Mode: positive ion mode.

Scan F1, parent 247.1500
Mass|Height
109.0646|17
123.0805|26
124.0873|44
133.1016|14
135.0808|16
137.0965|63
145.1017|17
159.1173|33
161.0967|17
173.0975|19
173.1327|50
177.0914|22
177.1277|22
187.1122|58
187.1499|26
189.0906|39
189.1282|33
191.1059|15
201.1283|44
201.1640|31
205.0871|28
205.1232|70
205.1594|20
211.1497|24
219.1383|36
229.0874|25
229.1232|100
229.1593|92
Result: By mass alone: 173.1327 C13H17+, 159.1173 C12H15+, 145.1017 C11H13+, 133.1016 C10H13+. Elutes at 3.2 min.

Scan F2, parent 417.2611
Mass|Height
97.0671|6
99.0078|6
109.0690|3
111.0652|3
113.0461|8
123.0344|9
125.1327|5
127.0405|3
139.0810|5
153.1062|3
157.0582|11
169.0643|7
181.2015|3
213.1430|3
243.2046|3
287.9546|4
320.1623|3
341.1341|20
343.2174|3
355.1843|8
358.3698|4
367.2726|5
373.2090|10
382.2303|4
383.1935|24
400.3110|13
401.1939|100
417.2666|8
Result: By mass alone: 125.1327 C9H17+, 99.0078 C4H3O3+. Elutes at 3.3 min.

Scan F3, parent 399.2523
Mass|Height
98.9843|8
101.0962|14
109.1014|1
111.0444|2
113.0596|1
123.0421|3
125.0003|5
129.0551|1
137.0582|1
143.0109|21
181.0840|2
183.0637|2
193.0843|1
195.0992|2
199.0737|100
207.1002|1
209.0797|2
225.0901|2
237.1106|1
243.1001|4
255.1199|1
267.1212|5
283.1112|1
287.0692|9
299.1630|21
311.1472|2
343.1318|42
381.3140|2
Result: Likely Tri(butoxyethyl)phosphate, CCCCOCCOP(=O)(OCCOCCCC)OCCOCCCC (C18H39O7P, [M+H]+). (p = 0.88). Elutes at 5.2 min.
Peak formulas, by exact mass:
299.1630 C12H28O6P+
243.1001 C8H20O6P+
199.0737 C6H16O5P+
143.0109 C2H8O5P+
125.0003 C2H6O4P+
101.0962 C6H13O+
98.9843 H4O4P+
Ranked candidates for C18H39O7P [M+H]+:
Tri(butoxyethyl)phosphate, CCCCOCCOP(=O)(OCCOCCCC)OCCOCCCC (88%)
none of these (12%)

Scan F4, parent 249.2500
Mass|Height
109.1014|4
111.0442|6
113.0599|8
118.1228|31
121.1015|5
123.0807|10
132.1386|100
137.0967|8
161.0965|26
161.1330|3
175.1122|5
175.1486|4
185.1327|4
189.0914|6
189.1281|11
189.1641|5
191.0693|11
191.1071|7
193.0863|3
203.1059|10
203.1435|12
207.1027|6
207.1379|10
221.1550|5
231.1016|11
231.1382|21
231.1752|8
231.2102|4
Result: No confident match or formula. Elutes at 10.7 min.

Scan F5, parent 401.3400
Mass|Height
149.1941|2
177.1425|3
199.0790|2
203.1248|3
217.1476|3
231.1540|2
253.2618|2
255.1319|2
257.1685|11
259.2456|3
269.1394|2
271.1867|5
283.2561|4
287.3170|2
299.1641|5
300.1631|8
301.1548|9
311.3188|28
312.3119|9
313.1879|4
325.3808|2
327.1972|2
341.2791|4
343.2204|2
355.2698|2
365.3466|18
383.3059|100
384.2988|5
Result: Ion formula C27H45O2+; adduct and structure open. A better scan would help confirm this. Much of the strong signal is not assigned to this ion. Elutes at 11.6 min.

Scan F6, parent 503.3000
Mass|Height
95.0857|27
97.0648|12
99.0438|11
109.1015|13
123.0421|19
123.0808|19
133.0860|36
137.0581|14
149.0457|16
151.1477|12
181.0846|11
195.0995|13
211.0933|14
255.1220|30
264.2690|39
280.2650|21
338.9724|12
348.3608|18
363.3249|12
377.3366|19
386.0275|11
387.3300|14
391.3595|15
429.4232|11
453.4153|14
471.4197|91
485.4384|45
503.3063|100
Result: By mass alone: 151.1477 C11H19+, 123.0808 C8H11O+, 109.1015 C8H13+, 95.0857 C7H11+. Elutes at 12.2 min.

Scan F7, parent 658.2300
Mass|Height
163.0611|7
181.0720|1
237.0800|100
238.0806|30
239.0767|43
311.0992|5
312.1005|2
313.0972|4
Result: Ranked ion formulas (unconfirmed): C37H40NO6S2+ (100% of fragment height). Elutes at 16.6 min.

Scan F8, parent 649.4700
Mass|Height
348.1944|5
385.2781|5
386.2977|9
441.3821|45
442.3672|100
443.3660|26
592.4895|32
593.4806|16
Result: Tentative composition C42H64O3P+. What was isolated is the M+2 isotope of that ion. Elutes at 24.7 min.

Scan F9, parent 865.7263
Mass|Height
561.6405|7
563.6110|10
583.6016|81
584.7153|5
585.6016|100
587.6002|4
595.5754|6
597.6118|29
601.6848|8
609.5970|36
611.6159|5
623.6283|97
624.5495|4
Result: Tentative composition C54H98NaO6+. This ion alone may not settle the call. Elutes at 27.5 min.

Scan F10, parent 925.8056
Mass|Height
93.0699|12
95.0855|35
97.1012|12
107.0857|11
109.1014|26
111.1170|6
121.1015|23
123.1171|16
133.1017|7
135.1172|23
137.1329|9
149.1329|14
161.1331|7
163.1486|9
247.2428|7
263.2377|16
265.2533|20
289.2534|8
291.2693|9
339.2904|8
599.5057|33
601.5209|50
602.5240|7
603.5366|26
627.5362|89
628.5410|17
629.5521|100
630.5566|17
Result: Tentative composition C59H106NO6+. Elutes at 27.8 min.

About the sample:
Species: Homo sapiens
Instrument: LTQ Velos ETD
Method: LC-MS/MS lipidomics, positive mode
Material: blood plasma
Data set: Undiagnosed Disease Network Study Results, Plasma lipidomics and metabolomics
